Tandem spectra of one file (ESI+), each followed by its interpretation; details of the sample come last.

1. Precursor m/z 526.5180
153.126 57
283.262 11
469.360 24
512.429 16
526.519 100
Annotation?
Tentative composition C33H68NO3+. This scan alone may not settle the call. tR 897 s.

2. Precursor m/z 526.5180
55.053 15
57.070 27 C4H9+
59.048 15
71.083 9
88.074 23
89.059 36
97.092 14
102.092 29
119.047 19
143.082 7
149.131 17
159.078 19
189.124 10
200.102 11
270.280 65 C17H36NO+
283.263 100 C18H35O2+
287.094 10
337.183 13
Which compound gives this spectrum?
Tentative composition C33H68NO3+. Confidence 0.60. tR 897 s.

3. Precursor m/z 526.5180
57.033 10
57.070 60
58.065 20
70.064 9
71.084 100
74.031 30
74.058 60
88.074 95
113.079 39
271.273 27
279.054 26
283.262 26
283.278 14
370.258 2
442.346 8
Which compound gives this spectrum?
Tentative composition C33H68NO3+. This scan alone may not settle the call. tR 887 s.

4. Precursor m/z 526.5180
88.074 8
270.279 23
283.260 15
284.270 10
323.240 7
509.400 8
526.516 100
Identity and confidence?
Tentative composition C33H68NO3+. This scan alone may not settle the call. tR 895 s.

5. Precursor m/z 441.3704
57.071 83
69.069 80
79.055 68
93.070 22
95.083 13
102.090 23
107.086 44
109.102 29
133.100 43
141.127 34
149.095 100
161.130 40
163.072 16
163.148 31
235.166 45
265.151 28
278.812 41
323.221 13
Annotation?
Tentative composition C30H49O2+. This spectrum alone may not be enough to confirm it. tR 890 s.

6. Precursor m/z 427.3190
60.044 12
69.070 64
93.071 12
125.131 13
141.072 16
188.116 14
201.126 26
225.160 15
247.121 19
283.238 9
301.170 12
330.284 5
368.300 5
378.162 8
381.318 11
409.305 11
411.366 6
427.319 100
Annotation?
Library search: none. Formula: undetermined. Low-mass fragments fit 125.131 C9H17+, 69.070 C5H9+, 60.044 C2H6NO+. tR 889 s.

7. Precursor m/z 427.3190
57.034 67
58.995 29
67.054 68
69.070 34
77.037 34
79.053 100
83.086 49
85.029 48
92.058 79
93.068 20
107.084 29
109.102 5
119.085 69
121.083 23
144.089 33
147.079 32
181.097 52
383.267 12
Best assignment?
Tentative composition C28H43O3+. This spectrum alone may not be enough to confirm it. Some main peaks are unassigned, so the spectrum may be mixed. tR 891 s.

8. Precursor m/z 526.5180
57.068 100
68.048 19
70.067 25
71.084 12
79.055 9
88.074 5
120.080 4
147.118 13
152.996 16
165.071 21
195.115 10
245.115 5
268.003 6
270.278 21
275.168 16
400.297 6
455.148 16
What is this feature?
Tentative composition C33H68NO3+. This scan alone may not settle the call. Some main peaks are unassigned, so the spectrum may be mixed. tR 895 s.

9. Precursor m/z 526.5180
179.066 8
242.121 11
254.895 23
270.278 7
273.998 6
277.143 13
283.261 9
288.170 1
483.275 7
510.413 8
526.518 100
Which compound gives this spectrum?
Tentative composition C33H68NO3+. This scan alone may not settle the call. tR 894 s.

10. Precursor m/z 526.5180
55.054 5 C4H7+
57.070 100 C4H9+
67.053 24
69.069 52 C5H9+
71.085 22 C5H11+
73.047 4
88.074 15
99.090 4
106.086 40
127.087 26
140.912 19
146.952 16
257.208 9
260.060 17
283.261 19 C18H35O2+
318.220 37
346.187 4
499.224 6
Best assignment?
Tentative composition C33H68NO3+. Confidence 0.52. tR 898 s.

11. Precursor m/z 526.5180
57.070 8 C4H9+
60.045 13
70.065 100
72.082 4
79.055 25 C6H7+
81.068 14
88.074 63
95.086 33 C7H11+
121.090 20
126.054 16
265.013 8
299.237 18
406.346 7
Identity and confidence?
Tentative composition C33H68NO3+. This scan alone may not settle the call. Confidence 0.82. tR 899 s.

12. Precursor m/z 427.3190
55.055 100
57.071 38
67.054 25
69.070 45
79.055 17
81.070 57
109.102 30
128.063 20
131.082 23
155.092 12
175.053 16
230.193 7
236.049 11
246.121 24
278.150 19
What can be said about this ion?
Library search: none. Candidate ion formulas, none certain: C26H44NaO3+ (76% of fragment height). Low-mass fragments fit 155.092 C6H11N4O+, 109.102 C8H13+, 81.070 C6H9+, 79.055 C6H7+, 69.070 C5H9+, 67.054 C5H7+, 57.071 C4H9+, 55.055 C4H7+. tR 897 s.

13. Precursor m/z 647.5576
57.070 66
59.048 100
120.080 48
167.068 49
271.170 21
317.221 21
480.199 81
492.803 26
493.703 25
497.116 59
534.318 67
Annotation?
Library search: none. Formula: undetermined. Low-mass fragments fit 120.080 C8H10N+, 59.048 C3H7O+, 57.070 C4H9+. Possible markers: 120.080 (phenylalanine immonium). tR 892 s.

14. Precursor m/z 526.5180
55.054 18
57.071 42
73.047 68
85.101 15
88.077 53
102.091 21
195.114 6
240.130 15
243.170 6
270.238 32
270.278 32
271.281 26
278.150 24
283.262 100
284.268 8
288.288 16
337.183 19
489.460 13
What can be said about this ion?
Tentative composition C33H68NO3+. tR 899 s.

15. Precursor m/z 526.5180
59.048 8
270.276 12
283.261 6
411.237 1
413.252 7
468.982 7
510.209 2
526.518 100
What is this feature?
Tentative composition C33H68NO3+. This scan alone may not settle the call. tR 892 s.

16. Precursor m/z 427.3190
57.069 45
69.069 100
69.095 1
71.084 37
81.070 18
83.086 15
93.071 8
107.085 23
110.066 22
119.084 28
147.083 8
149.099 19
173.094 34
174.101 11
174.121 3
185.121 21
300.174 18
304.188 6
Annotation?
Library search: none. Formula: undetermined. Low-mass fragments fit 107.085 C8H11+, 93.071 C7H9+, 83.086 C6H11+, 81.070 C6H9+, 69.069 C5H9+, 57.069 C4H9+. tR 897 s.

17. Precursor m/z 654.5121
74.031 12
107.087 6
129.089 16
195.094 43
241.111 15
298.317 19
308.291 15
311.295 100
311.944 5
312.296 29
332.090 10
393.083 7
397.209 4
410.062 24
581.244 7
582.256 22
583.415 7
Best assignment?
Tentative composition C34H72NO10+. This scan alone may not settle the call. tR 901 s.

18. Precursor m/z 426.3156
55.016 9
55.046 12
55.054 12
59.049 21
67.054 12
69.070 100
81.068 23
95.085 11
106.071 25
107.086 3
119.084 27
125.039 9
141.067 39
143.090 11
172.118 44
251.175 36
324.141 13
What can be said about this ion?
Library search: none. Formula: undetermined. Low-mass fragments fit 172.118 C6H14N5O+, 95.085 C7H11+, 69.070 C5H9+, 67.054 C5H7+, 59.049 C3H7O+, 55.054 C4H7+. tR 900 s.

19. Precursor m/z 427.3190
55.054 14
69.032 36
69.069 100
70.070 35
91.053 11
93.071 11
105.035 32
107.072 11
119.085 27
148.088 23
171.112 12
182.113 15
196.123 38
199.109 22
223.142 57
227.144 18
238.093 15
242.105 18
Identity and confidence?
Tentative composition C28H43O3+. This spectrum alone may not be enough to confirm it. tR 889 s.

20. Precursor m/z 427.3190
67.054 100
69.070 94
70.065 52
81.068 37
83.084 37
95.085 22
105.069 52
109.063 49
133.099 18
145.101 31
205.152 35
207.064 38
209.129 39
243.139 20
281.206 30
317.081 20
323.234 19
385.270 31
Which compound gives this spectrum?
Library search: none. Formula: undetermined. Low-mass fragments fit 145.101 C11H13+, 105.069 C8H9+, 95.085 C7H11+, 70.065 C4H8N+, 69.070 C5H9+, 67.054 C5H7+. Possible markers: 70.065 (proline immonium). tR 888 s.

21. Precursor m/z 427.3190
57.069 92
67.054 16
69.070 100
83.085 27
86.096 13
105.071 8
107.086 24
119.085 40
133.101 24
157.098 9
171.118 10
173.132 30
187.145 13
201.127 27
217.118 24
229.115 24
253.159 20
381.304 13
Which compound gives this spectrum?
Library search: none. Formula: undetermined. Low-mass fragments fit 173.132 C13H17+, 133.101 C10H13+, 119.085 C9H11+, 107.086 C8H11+, 105.071 C8H9+, 86.096 C5H12N+, 83.085 C6H11+, 69.070 C5H9+, 67.054 C5H7+. tR 893 s.

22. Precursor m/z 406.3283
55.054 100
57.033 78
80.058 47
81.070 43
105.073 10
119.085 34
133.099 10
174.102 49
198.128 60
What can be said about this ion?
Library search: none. Formula: undetermined. Low-mass fragments fit 119.085 C9H11+, 81.070 C6H9+, 57.033 C3H5O+, 55.054 C4H7+. tR 900 s.

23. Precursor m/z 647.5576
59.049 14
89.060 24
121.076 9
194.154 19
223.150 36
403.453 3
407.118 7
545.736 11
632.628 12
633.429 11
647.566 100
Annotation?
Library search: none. Formula: undetermined. Low-mass fragments fit 121.076 C7H9N2+, 89.060 C4H9O2+, 59.049 C3H7O+. Possible markers: 89.060 (polyethylene glycol unit). tR 891 s.

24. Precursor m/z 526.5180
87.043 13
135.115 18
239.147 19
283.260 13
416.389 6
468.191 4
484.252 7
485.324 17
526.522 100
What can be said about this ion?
Tentative composition C33H68NO3+. This scan alone may not settle the call. tR 896 s.

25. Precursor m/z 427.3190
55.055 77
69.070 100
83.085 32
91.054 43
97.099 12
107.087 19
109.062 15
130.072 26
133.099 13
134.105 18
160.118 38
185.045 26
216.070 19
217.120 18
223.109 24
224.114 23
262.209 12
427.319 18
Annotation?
Tentative composition C28H43O3+. This spectrum alone may not be enough to confirm it. tR 891 s.

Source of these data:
Organisms in the study include: Tolypocladium inflatum, Tolypocladium geodes, Tolypocladium cylindrosporum, Tolypocladium tundrense
MS platform: 6545 Q-TOF LC/MS
Study design: Prefractions and HPLC fractions from four Tolypocladium fungal species were analysed by LC-MS and molecular networking to find peptaibols and related peptides such as tolypocladamide. The runs include methanol blanks and successive fractionation steps of T. inflatum.
Preparation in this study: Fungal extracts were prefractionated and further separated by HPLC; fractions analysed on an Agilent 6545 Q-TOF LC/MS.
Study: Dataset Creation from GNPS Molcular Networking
